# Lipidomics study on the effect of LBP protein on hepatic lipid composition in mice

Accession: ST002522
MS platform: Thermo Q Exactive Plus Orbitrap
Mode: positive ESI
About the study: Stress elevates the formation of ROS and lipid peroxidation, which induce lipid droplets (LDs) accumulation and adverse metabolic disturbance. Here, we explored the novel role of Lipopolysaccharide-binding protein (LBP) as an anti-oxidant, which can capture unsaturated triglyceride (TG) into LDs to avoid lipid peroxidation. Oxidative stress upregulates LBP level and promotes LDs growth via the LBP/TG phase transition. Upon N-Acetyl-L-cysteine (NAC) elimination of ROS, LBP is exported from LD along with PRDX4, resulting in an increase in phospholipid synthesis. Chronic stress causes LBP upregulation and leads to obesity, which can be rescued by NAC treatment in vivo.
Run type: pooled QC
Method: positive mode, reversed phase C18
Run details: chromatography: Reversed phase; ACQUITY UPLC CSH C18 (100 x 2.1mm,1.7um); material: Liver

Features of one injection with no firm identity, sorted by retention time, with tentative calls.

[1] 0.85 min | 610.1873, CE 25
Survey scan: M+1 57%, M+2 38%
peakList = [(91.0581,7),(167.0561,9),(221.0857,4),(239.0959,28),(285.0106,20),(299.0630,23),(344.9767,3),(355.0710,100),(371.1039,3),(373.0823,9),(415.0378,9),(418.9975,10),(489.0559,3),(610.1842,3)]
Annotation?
Likely siloxane background ion. Confidence 0.95.

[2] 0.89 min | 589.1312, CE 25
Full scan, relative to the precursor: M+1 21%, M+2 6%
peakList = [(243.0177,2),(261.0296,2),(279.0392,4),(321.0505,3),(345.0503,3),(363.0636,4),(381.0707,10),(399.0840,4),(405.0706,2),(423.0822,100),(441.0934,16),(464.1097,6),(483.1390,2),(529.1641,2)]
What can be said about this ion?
Ranked ion formulas (unconfirmed): C26H25N2O14+, score 0.15.

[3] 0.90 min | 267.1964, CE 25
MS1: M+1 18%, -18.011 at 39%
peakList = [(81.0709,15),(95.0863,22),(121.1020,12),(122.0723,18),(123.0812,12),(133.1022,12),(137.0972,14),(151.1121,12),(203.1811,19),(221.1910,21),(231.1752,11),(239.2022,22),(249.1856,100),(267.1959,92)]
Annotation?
Mass differences fit H2O to 249.1856, CO to 239.2022, CH2O2 to 221.1910, CH2O2 + H2O to 203.1811. Low-mass fragments fit 137.0972 C9H13O+, 133.1022 C10H13+, 123.0812 C8H11O+, 121.1020 C9H13+, 95.0863 C7H11+, 81.0709 C6H9+.

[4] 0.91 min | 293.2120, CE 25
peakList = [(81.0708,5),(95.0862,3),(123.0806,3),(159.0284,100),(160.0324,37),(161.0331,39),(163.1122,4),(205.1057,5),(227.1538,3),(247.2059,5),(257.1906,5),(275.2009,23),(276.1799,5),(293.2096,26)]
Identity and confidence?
Composition C18H29O3+; not identified further. A better scan would help confirm this. Some main peaks are unassigned, so the spectrum may be mixed. The spectrum may be mixed.

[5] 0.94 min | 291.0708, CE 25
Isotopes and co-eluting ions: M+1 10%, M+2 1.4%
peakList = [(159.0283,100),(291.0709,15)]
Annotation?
[M+Na]+ of C10H12N4O5, probably Inosine, O=c1nc[nH]c2c1ncn2C1OC(CO)C(O)C1O. Likely class: Purine nucleosides. This ion alone may not settle the call. Confidence 0.85.

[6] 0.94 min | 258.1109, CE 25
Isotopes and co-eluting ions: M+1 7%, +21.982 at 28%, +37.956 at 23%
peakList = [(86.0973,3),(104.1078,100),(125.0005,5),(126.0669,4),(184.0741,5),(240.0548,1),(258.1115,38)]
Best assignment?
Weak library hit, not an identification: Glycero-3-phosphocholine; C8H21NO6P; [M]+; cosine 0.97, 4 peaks. Ranked ion formulas (unconfirmed): C8H21NO6P+, score 0.81. Assuming C8H21NO6P+: fragments: 184.0741 C5H15NO4P+, 125.0005 C2H6O4P+, 104.1078 C5H14NO+.

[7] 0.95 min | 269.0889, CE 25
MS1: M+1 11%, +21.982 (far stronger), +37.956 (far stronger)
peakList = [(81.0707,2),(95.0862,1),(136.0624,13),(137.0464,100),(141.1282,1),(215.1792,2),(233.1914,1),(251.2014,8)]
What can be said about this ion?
Tentatively Inosine, O=c1nc[nH]c2c1ncn2C1OC(CO)C(O)C1O (C10H12N4O5, [M+H]+). Confidence 0.51.
Possible structures for C10H12N4O5 [M+H]+ (probability): Inosine, O=c1nc[nH]c2c1ncn2C1OC(CO)C(O)C1O: 0.51; Allopurinol riboside, OCC1OC(n2ncc3c(O)ncnc32)C(O)C1O: 0.19; none of these: 0.30
Peaks: 136.0624 C4H10NO4+; 137.0464 C5H5N4O+

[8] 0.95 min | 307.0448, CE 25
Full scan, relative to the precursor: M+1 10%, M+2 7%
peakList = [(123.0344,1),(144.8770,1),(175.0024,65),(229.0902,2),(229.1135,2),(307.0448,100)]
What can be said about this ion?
[M+K]+ of C10H12N4O5, probably Inosine, O=c1nc[nH]c2c1ncn2C1OC(CO)C(O)C1O. Likely class: Purine nucleosides. This ion alone may not settle the call. Confidence 0.78.

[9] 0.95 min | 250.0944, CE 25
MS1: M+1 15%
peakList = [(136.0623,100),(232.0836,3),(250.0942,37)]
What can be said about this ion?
Ion formula probably C10H12N5O3+. Confidence 0.64.
Peaks: 136.0623 C5H6N5+; 250.0942 C10H12N5O3+ (precursor)

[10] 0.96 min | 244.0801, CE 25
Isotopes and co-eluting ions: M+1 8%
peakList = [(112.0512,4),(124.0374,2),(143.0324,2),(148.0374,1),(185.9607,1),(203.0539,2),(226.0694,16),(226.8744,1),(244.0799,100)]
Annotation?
Tentatively N-acetylglucosamine, CC(=O)NC1C(O)OC(CO)C(O)C1O or a related isomer (C8H15NO6, [M+Na]+). Likely class: Organooxygen compounds. Confidence 0.54.
Possible structures for C8H15NO6 [M+Na]+ (probability): N-acetylglucosamine, CC(=O)NC1C(O)OC(CO)C(O)C1O: 0.36; N-Acetyl-D-Mannosamine, CC(=O)NC(C=O)C(O)C(O)C(O)CO: 0.12; none of these: 0.52
Peaks: 124.0374 C4H7NNaO2+; 143.0324 C4H8NaO4+; 203.0539 C6H12NaO6+; 226.0694 C8H13NNaO5+; 244.0799 C8H15NNaO6+ (precursor)

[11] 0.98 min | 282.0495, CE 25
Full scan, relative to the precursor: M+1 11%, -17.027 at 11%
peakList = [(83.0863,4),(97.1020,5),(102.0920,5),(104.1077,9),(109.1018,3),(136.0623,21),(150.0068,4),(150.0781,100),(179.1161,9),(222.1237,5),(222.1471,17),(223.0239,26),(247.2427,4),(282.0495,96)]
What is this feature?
Unassigned.

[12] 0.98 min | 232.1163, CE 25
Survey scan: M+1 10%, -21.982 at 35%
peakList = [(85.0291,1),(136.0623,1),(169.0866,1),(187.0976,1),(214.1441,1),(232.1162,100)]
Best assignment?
Composition C8H19NNaO5+; not identified further. This ion alone may not settle the call.

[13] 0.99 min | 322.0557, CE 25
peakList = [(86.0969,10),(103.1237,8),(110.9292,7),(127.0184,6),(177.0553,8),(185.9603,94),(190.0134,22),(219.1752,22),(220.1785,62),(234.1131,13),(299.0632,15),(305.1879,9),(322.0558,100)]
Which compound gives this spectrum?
Mass differences fit C5H8O4 to 190.0134. Low-mass fragments fit 103.1237 C5H15N2+, 86.0969 C5H12N+.

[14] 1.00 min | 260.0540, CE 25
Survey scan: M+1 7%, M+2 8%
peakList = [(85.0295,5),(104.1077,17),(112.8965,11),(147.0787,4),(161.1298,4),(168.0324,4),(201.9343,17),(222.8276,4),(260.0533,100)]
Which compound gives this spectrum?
Low-mass fragments fit 104.1077 C5H14NO+, 85.0295 C4H5O2+.

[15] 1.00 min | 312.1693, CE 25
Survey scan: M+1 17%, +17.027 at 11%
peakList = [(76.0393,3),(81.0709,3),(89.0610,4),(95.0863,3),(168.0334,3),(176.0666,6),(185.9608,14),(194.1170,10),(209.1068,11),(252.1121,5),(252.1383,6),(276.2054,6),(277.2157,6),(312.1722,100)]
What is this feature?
Low-mass fragments fit 95.0863 C7H11+, 89.0610 C4H9O2+, 81.0709 C6H9+, 76.0393 C2H6NO2+.
